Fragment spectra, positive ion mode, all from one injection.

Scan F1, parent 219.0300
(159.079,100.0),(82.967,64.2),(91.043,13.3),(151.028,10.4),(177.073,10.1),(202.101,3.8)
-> Reads as inorganic or metal-containing ion. A better scan would help confirm this. Eluted at 107 s.

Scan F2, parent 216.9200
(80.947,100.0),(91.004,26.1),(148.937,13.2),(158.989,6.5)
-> Reads as inorganic or metal-containing ion. Eluted at 108 s.

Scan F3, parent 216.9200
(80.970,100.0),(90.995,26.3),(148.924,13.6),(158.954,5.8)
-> Reads as inorganic or metal-containing ion. A better scan would help confirm this. Eluted at 107 s.

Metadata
Source: Homo sapiens
MS platform: LTQ Orbitrap Velos (Thermo Scientific)
Run details: material: maternal plasma
Dataset: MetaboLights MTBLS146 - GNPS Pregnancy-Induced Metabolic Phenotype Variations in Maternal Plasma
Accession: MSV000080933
